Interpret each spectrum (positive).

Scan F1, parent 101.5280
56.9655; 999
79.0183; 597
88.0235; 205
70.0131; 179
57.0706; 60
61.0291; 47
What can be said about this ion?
Unknown. RT = 33 s

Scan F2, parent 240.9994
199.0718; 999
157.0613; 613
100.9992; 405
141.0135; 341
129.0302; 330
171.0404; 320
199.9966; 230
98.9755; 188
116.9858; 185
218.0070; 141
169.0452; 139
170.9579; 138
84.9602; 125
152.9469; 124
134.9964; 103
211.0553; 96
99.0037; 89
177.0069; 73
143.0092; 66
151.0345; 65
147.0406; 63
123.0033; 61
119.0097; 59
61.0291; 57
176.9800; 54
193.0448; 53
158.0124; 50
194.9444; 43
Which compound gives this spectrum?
Unknown. RT = 43 s

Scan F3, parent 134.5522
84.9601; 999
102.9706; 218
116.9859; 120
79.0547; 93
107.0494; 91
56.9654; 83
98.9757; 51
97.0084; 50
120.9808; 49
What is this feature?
Unknown. RT = 86 s

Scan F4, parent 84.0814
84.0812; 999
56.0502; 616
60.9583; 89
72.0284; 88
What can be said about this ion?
Ion C5H10N+, likely [M+H]+ of C5H9N; structure open. Estimated probability 0.88. RT = 87 s.
Peak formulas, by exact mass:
  56.0502 = C3H6N+ loss of C2H4
  84.0812 = C5H10N+ precursor

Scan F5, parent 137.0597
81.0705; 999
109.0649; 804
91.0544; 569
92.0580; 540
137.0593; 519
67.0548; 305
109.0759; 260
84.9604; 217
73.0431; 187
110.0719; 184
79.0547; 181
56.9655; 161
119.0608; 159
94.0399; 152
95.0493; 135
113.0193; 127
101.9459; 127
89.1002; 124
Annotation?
Ion C8H9O2+, likely [M+H]+ of C8H8O2; structure open. Estimated probability 0.88. RT = 111 s.
Peak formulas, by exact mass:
  67.0548 = C5H7+ loss of C3H2O2
  79.0547 = C6H7+ loss of C2H2O2
  81.0705 = C6H9+ loss of C2O2
  91.0544 = C7H7+ loss of CH2O2
  95.0493 = C6H7O+ loss of C2H2O
  109.0649 = C7H9O+ loss of CO
  137.0593 = C8H9O2+ precursor
Possible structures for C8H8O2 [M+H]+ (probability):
  alpha-Methyl-2-furanacrolein, CC(C=O)=Cc1ccco1 28%
  3-(3-methylfuran-2-yl)prop-2-enal, Cc1ccoc1C=CC=O 5%
  3-(3-Furanyl)-2-methyl-2-propenal, CC(C=O)=Cc1ccoc1 5%
  none of these 62%

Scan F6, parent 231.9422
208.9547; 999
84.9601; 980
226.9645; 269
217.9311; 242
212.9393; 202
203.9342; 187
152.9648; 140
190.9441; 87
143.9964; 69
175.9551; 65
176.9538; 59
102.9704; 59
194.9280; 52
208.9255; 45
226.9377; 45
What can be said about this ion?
Likely inorganic or metal-containing ion. Estimated probability 0.80. RT = 128 s

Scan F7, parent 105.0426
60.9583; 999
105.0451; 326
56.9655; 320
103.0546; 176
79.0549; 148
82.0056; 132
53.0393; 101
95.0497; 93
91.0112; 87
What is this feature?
Low-mass fragments fit 53.0393 C4H5+. RT = 158 s

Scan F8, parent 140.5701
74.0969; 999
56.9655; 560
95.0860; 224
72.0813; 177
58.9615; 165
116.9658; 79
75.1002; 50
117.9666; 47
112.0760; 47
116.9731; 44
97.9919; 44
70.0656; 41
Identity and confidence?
No annotation. RT = 205 s

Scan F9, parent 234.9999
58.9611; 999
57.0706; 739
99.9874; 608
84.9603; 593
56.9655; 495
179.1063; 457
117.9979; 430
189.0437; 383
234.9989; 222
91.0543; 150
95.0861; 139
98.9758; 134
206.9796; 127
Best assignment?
Likely inorganic or metal-containing ion. Estimated probability 0.80. RT = 278 s

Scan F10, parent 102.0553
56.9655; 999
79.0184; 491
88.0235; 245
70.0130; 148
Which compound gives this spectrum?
Best ion formula, uncertain: C4H8NO2+. Another ion of the same compound would help confirm this. Much of the strong signal is not assigned to this ion. RT = 278 s

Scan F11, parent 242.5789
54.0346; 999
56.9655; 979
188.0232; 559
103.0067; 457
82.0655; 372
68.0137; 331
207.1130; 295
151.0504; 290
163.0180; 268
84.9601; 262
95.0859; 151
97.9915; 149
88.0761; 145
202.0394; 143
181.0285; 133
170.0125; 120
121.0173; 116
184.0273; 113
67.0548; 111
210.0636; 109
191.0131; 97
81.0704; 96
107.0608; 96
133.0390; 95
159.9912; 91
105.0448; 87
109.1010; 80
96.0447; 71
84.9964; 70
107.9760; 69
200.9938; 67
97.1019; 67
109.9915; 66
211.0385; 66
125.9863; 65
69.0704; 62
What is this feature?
Unknown. RT = 316 s

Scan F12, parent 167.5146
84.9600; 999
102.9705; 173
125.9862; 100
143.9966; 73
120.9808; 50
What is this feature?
Likely inorganic or metal-containing ion. Estimated probability 0.80. RT = 327 s

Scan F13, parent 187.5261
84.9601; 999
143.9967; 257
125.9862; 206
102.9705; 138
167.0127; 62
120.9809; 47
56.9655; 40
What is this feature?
Likely inorganic or metal-containing ion. Estimated probability 0.80. RT = 330 s

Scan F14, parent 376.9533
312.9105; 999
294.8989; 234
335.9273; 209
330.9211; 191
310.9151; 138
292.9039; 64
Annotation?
Likely inorganic or metal-containing ion. Estimated probability 0.80. RT = 336 s

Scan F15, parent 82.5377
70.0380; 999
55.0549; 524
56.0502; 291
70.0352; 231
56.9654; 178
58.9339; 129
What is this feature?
Unknown. RT = 341 s

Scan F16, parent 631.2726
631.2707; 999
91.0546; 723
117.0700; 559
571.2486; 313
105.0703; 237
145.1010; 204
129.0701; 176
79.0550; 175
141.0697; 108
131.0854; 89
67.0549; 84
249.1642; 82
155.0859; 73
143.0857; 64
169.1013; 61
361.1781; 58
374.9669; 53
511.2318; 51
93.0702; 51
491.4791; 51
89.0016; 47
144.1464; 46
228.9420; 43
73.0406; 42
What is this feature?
Ion C31H44NaO12+, likely [M+Na]+ of C31H44O12; structure open. Estimated probability 0.80. RT = 384 s.
Peak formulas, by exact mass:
  67.0549 = C5H7+
  79.0550 = C6H7+
  91.0546 = C7H7+
  93.0702 = C7H9+
  105.0703 = C8H9+
  117.0700 = C9H9+
  129.0701 = C10H9+
  131.0854 = C10H11+
  141.0697 = C11H9+
  143.0857 = C11H11+
  145.1010 = C11H13+
  155.0859 = C12H11+
  169.1013 = C13H13+
  249.1642 = C19H21+
  361.1781 = C22H26NaO3+
  631.2707 = C31H44NaO12+ precursor

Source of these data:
Mass spectrometer: Q Exactive Plus
Setting: city: Ardmore
State: AL
Material: backyard soil
Method: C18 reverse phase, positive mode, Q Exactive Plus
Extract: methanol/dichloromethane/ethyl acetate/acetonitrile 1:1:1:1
Title: Universtiy of Oklahoma USA soils 2019
Keywords: soil, citizen science
Repository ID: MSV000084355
